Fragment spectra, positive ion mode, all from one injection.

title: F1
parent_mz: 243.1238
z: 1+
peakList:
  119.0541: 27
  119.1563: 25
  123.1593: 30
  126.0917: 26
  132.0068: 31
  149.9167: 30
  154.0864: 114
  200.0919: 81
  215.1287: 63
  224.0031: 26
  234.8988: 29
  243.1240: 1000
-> Best ion formula, uncertain: C12H19O5+. A better scan would help confirm this. Elutes at 0.6 min.

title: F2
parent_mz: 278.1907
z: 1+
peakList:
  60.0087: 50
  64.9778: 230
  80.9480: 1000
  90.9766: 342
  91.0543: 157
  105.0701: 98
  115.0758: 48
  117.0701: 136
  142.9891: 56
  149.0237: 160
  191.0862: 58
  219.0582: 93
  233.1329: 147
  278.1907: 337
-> Fragments: 233.1329 C18H17+, 91.0543 C7H7+. The ion is C20H24N+. Much of the strong signal is not assigned to this ion. Elutes at 4.5 min.

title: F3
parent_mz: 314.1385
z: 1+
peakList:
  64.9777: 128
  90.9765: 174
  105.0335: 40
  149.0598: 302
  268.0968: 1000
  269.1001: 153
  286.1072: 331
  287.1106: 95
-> Likely Coumarin 314, CCOC(=O)c1cc2cc3c4c(c2oc1=O)CCCN4CCC3 (C18H19NO4, [M+H]+). A better scan would help confirm this. Elutes at 5.0 min.
Ranked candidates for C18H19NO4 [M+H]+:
  Coumarin 314, CCOC(=O)c1cc2cc3c4c(c2oc1=O)CCCN4CCC3, p=81%
  something else, p=19%

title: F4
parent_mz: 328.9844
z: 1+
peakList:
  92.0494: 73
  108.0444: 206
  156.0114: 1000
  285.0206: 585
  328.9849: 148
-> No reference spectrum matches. No confident formula. Fragments with one fitting formula: 108.0444 C6H6NO+, 92.0494 C6H6N+. Elutes at 2.8 min.

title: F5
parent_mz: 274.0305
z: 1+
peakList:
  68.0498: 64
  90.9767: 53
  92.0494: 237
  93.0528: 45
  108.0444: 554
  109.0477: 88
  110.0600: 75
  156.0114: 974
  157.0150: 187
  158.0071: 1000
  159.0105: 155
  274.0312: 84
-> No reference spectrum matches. No confident formula. Fragments with one fitting formula: 108.0444 C6H6NO+, 92.0494 C6H6N+, 68.0498 C4H6N+. Elutes at 2.5 min.

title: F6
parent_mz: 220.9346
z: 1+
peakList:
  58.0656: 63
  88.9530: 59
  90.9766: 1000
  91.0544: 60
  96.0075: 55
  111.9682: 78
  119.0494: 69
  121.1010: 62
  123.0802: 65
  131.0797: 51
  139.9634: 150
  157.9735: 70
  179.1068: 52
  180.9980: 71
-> Reads as inorganic or metal-containing ion. Elutes at 6.0 min.

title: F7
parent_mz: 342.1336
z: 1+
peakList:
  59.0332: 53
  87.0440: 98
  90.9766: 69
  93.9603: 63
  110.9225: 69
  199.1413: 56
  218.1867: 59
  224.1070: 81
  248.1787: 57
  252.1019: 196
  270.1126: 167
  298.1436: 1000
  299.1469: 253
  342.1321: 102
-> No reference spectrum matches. Candidate ion formulas, none certain: C19H20NO5+ (score 0.83, explains 52%). Assuming C19H20NO5+: assigned ions: 298.1436 C18H20NO3+, 270.1126 C16H16NO3+, 252.1019 C16H14NO2+, 87.0440 C4H7O2+. Losses from the precursor: CO2 to 298.1436. Elutes at 2.6 min.

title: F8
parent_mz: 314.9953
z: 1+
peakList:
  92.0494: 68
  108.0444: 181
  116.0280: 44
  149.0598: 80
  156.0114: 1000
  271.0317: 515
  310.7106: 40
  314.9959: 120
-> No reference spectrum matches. No confident formula. Fragments with one fitting formula: 108.0444 C6H6NO+, 92.0494 C6H6N+. Elutes at 2.6 min.

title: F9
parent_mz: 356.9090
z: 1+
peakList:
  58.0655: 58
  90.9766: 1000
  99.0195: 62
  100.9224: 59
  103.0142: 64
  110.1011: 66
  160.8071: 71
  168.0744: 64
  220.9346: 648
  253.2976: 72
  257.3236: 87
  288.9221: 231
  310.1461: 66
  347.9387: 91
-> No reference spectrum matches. No confident formula. Fragments with one fitting formula: 99.0195 C3H3N2O2+, 58.0655 C3H8N+. Elutes at 3.1 min.

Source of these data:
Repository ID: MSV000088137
